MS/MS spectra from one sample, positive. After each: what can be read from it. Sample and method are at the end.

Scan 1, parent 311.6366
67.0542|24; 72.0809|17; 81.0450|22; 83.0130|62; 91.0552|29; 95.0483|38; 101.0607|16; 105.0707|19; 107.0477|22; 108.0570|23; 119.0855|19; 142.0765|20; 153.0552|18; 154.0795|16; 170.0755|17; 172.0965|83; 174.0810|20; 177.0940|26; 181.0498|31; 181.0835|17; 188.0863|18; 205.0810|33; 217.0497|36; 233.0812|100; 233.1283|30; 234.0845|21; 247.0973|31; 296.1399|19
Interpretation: Low-mass fragments fit 105.0707 C8H9+, 101.0607 C5H9O2+, 91.0552 C7H7+, 83.0130 C4H3O2+, 81.0450 C4H5N2+, 72.0809 C4H10N+, 67.0542 C5H7+. Possible markers: 91.0552 (benzyl or tropylium). Formula: undetermined. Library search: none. Retention 6.6 min.

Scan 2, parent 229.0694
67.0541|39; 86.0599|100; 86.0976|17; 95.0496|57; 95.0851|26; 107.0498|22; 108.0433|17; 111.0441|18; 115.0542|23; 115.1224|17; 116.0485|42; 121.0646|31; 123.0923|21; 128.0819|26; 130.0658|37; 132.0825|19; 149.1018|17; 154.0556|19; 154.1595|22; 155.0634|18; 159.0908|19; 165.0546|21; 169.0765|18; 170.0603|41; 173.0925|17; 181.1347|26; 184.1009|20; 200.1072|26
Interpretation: Losses from the precursor: CH2O2 + H2O to 165.0546. Low-mass fragments fit 115.0542 C9H7+, 107.0498 C7H7O+, 95.0851 C7H11+, 95.0496 C6H7O+, 86.0599 C4H8NO+, 67.0541 C5H7+. Formula: undetermined. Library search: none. Retention 6.7 min.

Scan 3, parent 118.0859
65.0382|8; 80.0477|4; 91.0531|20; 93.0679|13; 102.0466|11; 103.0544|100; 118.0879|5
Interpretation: Composition C5H12NO2+; not identified further. Much of the strong signal is not assigned to this ion. Retention 6.8 min.

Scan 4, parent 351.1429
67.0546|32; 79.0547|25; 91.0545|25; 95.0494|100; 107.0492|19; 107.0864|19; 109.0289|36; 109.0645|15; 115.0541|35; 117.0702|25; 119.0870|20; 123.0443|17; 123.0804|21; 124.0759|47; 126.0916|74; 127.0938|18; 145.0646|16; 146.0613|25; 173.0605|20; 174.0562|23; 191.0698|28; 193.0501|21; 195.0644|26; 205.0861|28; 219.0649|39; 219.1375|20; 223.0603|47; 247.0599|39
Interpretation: Tentative composition C18H23O7+. Estimated probability 0.60. Retention 6.7 min.
Peak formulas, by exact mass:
  67.0546 C5H7+
  79.0547 C6H7+
  91.0545 C7H7+
  95.0494 C6H7O+
  107.0492 C7H7O+
  107.0864 C8H11+
  109.0289 C6H5O2+
  109.0645 C7H9O+
  115.0541 C9H7+
  117.0702 C9H9+
  123.0443 C7H7O2+
  123.0804 C8H11O+
  145.0646 C10H9O+
  173.0605 C11H9O2+
  191.0698 C11H11O3+
  193.0501 C10H9O4+
  195.0644 C10H11O4+
  205.0861 C12H13O3+
  219.0649 C12H11O4+
  219.1375 C14H19O2+
  223.0603 C11H11O5+
  247.0599 C13H11O5+

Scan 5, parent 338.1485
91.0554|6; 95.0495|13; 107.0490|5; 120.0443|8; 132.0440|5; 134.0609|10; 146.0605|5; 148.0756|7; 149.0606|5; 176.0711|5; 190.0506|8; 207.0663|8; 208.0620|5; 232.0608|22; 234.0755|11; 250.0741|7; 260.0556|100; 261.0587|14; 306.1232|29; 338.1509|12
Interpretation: Losses from the precursor: CH4O to 306.1232. Low-mass fragments fit 95.0495 C6H7O+. Formula: undetermined. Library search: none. Retention 6.7 min.

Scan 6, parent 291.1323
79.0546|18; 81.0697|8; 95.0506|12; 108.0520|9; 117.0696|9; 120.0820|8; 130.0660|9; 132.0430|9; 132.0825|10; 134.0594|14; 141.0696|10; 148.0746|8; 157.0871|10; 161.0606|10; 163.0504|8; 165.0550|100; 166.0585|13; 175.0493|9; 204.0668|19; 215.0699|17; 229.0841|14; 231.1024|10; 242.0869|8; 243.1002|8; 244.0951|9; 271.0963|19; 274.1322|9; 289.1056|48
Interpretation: Ion C15H19N2O4+, likely [M+H]+ of C15H18N2O4; structure open. Estimated probability 0.83. Retention 6.6 min.
Peak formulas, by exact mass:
  79.0546 C6H7+
  81.0697 C6H9+
  117.0696 C9H9+
  130.0660 C9H8N+
  134.0594 C8H8NO+
  141.0696 C11H9+
  161.0606 C10H9O2+
  163.0504 C8H7N2O2+
  165.0550 C9H9O3+
  204.0668 C11H10NO3+
  215.0699 C13H11O3+
  231.1024 C14H15O3+

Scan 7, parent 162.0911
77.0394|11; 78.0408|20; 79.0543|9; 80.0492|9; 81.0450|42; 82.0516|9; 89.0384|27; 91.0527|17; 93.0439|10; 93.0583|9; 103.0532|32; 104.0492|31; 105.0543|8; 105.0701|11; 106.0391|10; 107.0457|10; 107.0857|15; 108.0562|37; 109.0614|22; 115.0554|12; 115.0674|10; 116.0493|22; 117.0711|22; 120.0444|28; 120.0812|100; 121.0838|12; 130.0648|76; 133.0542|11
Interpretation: Ion C10H12NO+, likely [M+H]+ of C10H11NO; structure open. Estimated probability 0.82. Retention 6.8 min.
Peak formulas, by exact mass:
  77.0394 C6H5+
  79.0543 C6H7+
  80.0492 C5H6N+
  89.0384 C7H5+
  104.0492 C7H6N+
  105.0701 C8H9+
  107.0857 C8H11+
  108.0562 C7H8O+•
  116.0493 C8H6N+
  120.0444 C7H6NO+
  120.0812 C8H10N+
  130.0648 C9H8N+
Possible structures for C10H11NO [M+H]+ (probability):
  Streptazone C, CC=C1C=CC2=C1C(=O)CCN2: 9%
  2,8-dimethyl-4H-3,1-benzoxazine, CC1=Nc2c(C)cccc2CO1: 6%
  2,5-dimethyl-4H-3,1-benzoxazine, CC1=Nc2cccc(C)c2CO1: 4%
  none of these: 81%

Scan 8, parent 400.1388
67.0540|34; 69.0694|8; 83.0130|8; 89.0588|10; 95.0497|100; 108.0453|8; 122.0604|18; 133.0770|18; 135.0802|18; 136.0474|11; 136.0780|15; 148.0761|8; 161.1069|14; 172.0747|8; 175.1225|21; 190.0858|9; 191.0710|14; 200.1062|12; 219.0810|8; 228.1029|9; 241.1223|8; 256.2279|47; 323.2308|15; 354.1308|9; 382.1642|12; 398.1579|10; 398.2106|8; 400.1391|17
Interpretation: Low-mass fragments fit 161.1069 C10H13N2+, 122.0604 C7H8NO+, 108.0453 C6H6NO+, 95.0497 C6H7O+, 89.0588 C4H9O2+, 83.0130 C4H3O2+, 69.0694 C5H9+, 67.0540 C5H7+. Formula: undetermined. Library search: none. Retention 6.6 min.

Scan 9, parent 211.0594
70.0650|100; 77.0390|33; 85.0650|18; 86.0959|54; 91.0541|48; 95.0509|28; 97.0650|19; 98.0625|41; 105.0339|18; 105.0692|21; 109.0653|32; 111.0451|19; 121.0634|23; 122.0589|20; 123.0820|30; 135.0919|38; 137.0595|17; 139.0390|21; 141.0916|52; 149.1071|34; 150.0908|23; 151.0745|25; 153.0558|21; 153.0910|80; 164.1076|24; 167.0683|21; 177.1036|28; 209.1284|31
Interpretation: Losses from the precursor: C2H2O3 to 137.0595. Low-mass fragments fit 109.0653 C7H9O+, 105.0692 C8H9+, 91.0541 C7H7+, 85.0650 C5H9O+, 77.0390 C6H5+. Possible markers: 91.0541 (benzyl or tropylium). Formula: undetermined. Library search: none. Retention 6.7 min.

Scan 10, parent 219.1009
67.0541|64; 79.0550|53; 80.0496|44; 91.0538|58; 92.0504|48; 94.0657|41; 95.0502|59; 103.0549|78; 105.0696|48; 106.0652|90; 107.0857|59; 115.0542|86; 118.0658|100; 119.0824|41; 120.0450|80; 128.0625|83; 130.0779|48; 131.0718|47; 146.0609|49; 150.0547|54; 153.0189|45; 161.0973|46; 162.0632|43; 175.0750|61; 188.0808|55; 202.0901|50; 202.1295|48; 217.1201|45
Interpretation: Tentative composition C13H15O3+. Much of the strong signal is not assigned to this ion. Retention 6.7 min.

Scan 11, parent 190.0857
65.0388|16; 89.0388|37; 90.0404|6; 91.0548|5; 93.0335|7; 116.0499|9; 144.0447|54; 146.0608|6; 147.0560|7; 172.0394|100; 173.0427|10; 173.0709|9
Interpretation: Ion C11H12NO2+, likely [M+H]+ of C11H11NO2; structure open. Estimated probability 0.84. Retention 6.8 min.
Peak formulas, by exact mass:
  65.0388 C5H5+
  89.0388 C7H5+
  91.0548 C7H7+
  93.0335 C6H5O+
  116.0499 C8H6N+
  144.0447 C9H6NO+
  146.0608 C9H8NO+
Possible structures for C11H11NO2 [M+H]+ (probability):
  Ethyl indole-2-carboxylate, CCOC(=O)c1cc2ccccc2[nH]1: 38%
  1-ethyl-2-hydroxyquinolin-4-one, CCn1c(O)cc(=O)c2ccccc21: 7%
  none of these: 55%

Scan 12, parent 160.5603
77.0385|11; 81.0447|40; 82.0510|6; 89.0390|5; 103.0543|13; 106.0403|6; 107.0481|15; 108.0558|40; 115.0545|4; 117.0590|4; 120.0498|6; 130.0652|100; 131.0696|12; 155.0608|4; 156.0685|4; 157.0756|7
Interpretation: Formula: undetermined. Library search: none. Retention 6.7 min.

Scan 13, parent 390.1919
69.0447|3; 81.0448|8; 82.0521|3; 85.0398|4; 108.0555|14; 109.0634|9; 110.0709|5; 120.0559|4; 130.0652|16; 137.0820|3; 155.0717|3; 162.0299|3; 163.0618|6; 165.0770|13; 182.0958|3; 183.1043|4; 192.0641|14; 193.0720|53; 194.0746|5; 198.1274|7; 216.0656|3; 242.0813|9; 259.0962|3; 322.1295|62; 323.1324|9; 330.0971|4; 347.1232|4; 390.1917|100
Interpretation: Likely Roquefortine C, C=CC(C)(C)C12CC3C(O)=NC(=Cc4cnc[nH]4)C(=O)N3C1Nc1ccccc12 (C22H23N5O2, [M+H]+). Likely class: Indoles and derivatives. Estimated probability 0.84. Retention 6.6 min.
Peak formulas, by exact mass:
  69.0447 C3H5N2+
  81.0448 C4H5N2+
  85.0398 C3H5N2O+
  108.0555 C5H6N3+
  109.0634 C5H7N3+•
  110.0709 C5H8N3+
  120.0559 C6H6N3+
  130.0652 C9H8N+
  137.0820 C6H9N4+
  162.0299 C7H4N3O2+
  163.0618 C7H7N4O+
  165.0770 C7H9N4O+
  182.0958 C13H12N+
  192.0641 C8H8N4O2+•
  193.0720 C8H9N4O2+
  198.1274 C14H16N+
  242.0813 C12H10N4O2+•
  322.1295 C17H16N5O2+
  390.1917 C22H24N5O2+ (precursor)
Possible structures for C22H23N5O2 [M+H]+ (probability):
  Roquefortine C, C=CC(C)(C)C12CC3C(O)=NC(=Cc4cnc[nH]4)C(=O)N3C1Nc1ccccc12: 84%
  none of these: 16%

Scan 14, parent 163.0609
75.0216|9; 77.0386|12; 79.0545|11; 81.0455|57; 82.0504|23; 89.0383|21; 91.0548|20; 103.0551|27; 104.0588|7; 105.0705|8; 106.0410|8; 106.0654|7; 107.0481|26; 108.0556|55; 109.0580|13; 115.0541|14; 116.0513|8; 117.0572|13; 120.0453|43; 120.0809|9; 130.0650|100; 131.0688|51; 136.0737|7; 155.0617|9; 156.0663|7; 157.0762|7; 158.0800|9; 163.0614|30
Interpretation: Tentative composition C7H7N4O+. Retention 6.7 min.

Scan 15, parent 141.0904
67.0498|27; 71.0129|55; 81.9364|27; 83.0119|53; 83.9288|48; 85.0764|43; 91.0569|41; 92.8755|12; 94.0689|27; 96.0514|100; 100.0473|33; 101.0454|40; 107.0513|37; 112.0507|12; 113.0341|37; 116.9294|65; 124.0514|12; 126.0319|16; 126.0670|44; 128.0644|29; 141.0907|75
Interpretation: Tentative composition C8H13O2+. Much of the strong signal is not assigned to this ion. Retention 6.6 min.

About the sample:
Organism: Penicillium chrysogenum
Acquired on: impact II
Preparation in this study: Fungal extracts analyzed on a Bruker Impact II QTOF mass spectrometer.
Material: fungal extract
Project: Set of Amazonian fungal strains part 3
